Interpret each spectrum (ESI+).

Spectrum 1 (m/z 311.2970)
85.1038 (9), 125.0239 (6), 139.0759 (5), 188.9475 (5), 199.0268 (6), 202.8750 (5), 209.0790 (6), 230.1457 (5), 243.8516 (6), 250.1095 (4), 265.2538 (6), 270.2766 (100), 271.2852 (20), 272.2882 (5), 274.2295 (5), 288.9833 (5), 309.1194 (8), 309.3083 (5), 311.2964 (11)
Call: Ion formula C20H39O2+; adduct and structure open. A better scan would help confirm this. Much of the strong signal is not assigned to this ion. RT = 7.5 min

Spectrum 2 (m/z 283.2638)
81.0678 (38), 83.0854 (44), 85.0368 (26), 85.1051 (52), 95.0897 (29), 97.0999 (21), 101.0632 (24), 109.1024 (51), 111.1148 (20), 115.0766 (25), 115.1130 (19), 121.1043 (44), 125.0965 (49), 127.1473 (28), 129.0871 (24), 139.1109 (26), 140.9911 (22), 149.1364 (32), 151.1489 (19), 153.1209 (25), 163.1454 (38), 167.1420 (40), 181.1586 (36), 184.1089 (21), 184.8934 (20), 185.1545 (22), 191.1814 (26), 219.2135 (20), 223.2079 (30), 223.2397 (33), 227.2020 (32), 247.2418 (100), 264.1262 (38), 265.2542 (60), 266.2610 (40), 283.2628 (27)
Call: Ion formula C18H35O2+; adduct and structure open. RT = 7.6 min

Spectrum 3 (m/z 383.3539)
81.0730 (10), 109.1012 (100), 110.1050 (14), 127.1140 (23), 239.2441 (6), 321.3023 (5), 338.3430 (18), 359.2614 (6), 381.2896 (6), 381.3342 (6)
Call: Ion formula C24H47O3+; adduct and structure open. A better scan would help confirm this. RT = 7.7 min.
Assigned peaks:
  m/z 109.1012 C8H13+

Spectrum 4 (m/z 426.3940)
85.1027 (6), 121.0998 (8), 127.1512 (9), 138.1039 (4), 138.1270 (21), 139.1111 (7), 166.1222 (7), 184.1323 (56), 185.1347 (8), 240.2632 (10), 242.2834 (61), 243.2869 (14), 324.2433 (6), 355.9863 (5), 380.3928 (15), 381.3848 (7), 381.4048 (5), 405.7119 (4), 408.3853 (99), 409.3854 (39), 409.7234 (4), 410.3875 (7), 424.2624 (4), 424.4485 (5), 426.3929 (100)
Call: Ion formula C26H52NO3+; adduct and structure open. A better scan would help confirm this. RT = 7.8 min.
Assigned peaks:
  m/z 138.1270 C9H16N+
  m/z 139.1111 C9H15O+
  m/z 166.1222 C10H16NO+
  m/z 184.1323 C10H18NO2+
  m/z 242.2834 C16H36N+ loss of C10H16O3
  m/z 408.3853 C26H50NO2+ loss of H2O
  m/z 426.3929 C26H52NO3+ (precursor)

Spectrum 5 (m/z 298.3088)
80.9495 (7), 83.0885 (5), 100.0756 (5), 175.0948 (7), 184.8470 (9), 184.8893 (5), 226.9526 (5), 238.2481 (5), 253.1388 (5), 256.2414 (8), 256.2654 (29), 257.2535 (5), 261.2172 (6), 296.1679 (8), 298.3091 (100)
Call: Ion formula C19H40NO+; adduct and structure open. A better scan would help confirm this. RT = 7.8 min

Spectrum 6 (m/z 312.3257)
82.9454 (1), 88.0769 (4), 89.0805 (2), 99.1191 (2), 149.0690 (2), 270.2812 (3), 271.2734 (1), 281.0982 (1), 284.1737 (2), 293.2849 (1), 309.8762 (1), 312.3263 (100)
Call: Tentative composition C20H42NO+. RT = 7.9 min

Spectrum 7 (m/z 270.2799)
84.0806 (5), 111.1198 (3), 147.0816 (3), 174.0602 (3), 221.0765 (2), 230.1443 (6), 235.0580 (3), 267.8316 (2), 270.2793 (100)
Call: Tentative composition C17H36NO+. RT = 8.0 min

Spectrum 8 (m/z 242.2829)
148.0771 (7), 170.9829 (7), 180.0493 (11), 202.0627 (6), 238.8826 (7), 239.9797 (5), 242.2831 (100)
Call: Tentative composition C16H36N+. A better scan would help confirm this. RT = 8.1 min

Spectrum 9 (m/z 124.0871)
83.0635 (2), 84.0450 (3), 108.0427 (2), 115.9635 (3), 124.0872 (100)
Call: Tentative composition C6H10N3+. RT = 8.2 min

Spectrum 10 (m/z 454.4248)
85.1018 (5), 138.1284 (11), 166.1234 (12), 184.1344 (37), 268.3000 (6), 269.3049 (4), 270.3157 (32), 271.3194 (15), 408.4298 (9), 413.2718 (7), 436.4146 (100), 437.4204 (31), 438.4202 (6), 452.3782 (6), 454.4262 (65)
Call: Tentatively 10-(octadecylamino)-10-oxodecanoic acid, CCCCCCCCCCCCCCCCCCNC(=O)CCCCCCCCC(=O)O or a related isomer (C28H55NO3, [M+H]+). Class: Fatty Acyls. RT = 8.2 min.
Ranked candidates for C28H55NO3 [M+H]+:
  10-(octadecylamino)-10-oxodecanoic acid, CCCCCCCCCCCCCCCCCCNC(=O)CCCCCCCCC(=O)O: 0.65
  not listed: 0.35
Assigned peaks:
  m/z 85.1018 C6H13+
  m/z 138.1284 C9H16N+
  m/z 166.1234 C10H16NO+
  m/z 184.1344 C10H18NO2+
  m/z 268.3000 C18H38N+ loss of C10H18O3
  m/z 270.3157 C18H40N+ loss of C10H16O3
  m/z 436.4146 C28H54NO2+ loss of H2O
  m/z 454.4262 C28H56NO3+ (precursor)

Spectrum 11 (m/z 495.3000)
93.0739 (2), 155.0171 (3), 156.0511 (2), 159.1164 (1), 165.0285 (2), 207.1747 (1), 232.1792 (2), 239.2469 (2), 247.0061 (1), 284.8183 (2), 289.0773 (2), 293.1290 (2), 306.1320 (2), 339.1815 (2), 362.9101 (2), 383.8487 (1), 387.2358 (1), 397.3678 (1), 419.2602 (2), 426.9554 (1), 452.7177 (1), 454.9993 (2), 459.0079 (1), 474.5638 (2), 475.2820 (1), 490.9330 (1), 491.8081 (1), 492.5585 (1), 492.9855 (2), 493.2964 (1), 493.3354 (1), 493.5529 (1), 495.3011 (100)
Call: Ion formula C29H45NaO3P+; adduct and structure open. This ion alone may not settle the call. RT = 8.2 min

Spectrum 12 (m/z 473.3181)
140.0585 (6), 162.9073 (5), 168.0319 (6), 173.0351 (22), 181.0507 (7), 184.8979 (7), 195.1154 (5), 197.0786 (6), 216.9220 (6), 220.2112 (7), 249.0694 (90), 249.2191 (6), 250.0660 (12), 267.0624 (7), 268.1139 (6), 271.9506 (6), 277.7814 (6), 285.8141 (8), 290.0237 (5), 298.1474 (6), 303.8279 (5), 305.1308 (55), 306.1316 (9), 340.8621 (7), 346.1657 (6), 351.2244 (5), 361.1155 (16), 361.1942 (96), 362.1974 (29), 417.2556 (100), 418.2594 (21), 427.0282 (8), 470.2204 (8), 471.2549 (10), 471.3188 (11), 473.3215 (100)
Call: Ion C29H46O3P+, likely [M+H]+ of C29H45O3P; structure open. RT = 8.2 min.
Ranked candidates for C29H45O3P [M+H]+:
  CC(C)(C)c1ccc(OP(C)(=O)Oc2ccc(C(C)(C)C)cc2C(C)(C)C)c(C(C)(C)C)c1: 0.25
  bis(2,4-ditert-butylphenyl) methyl phosphite, COP(Oc1ccc(C(C)(C)C)cc1C(C)(C)C)Oc1ccc(C(C)(C)C)cc1C(C)(C)C: 0.14
  Cc1cc(C(C)(C)C)c(OP(O)Oc2ccc(C(C)(C)C)cc2C(C)(C)C)c(C(C)(C)C)c1: 0.11
  not listed: 0.50
Assigned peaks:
  m/z 173.0351 C7H10O3P+
  m/z 305.1308 C17H22O3P+ loss of C12H24
  m/z 361.1942 C21H30O3P+ loss of C8H16
  m/z 417.2556 C25H38O3P+ loss of C4H8
  m/z 473.3215 C29H46O3P+ (precursor)

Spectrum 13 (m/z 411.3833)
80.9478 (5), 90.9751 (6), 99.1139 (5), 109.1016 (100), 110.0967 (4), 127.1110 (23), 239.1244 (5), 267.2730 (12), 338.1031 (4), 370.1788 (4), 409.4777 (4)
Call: Ion C26H51O3+, likely [M+H]+ of C26H50O3; structure open. A better scan would help confirm this. RT = 8.3 min.
Assigned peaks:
  m/z 109.1016 C8H13+
  m/z 127.1110 C8H15O+

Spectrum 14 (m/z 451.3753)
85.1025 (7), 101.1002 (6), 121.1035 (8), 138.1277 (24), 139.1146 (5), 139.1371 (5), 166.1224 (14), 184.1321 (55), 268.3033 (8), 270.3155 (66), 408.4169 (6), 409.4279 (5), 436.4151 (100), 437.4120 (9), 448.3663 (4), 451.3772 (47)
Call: Tentative composition C26H52NaO4+. This ion alone may not settle the call. Much of the strong signal is not assigned to this ion. RT = 8.3 min

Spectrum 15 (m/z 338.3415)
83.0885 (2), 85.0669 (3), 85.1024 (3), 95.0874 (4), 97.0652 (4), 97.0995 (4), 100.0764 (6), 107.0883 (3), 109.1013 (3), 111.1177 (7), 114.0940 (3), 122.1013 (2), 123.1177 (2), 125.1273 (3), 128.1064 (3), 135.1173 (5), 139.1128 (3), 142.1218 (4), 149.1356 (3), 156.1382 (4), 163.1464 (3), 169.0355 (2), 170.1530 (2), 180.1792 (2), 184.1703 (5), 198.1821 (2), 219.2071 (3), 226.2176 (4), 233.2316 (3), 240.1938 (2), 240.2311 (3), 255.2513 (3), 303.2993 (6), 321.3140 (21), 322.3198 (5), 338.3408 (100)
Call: A weak lead: FA 22:1 amide, C22H43NO, [M+H]+. RT = 8.3 min.
Assigned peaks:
  m/z 85.1024 C6H13+
  m/z 97.0652 C6H9O+
  m/z 100.0764 C5H10NO+
  m/z 109.1013 C8H13+
  m/z 111.1177 C8H15+
  m/z 123.1177 C9H15+
  m/z 128.1064 C7H14NO+
  m/z 135.1173 C10H15+
  m/z 139.1128 C9H15O+ loss of C13H29N
  m/z 142.1218 C8H16NO+ loss of C14H28
  m/z 156.1382 C9H18NO+ loss of C13H26
  m/z 170.1530 C10H20NO+ loss of C12H24
  m/z 184.1703 C11H22NO+ loss of C11H22
  m/z 226.2176 C14H28NO+ loss of C8H16
  m/z 240.2311 C15H30NO+ loss of C7H14
  m/z 321.3140 C22H41O+ loss of NH3
  m/z 338.3408 C22H44NO+ (precursor)

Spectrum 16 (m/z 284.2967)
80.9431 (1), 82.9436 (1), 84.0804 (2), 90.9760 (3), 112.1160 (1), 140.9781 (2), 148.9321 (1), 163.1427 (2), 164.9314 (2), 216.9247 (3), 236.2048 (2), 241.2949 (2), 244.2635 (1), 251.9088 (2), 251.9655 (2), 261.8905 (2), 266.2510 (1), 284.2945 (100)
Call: Tentative composition C18H38NO+. A better scan would help confirm this. RT = 8.3 min

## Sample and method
Organism: Homo sapiens
Mass spectrometer: impact
Study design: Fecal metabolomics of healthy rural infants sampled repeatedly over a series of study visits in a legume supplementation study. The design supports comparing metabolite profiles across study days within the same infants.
Extract: ethanol-water (9:1)
Material: feces
Method: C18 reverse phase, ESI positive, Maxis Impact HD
Clinical group: healthy
Time: day 24
Title: Malawi Legume Study
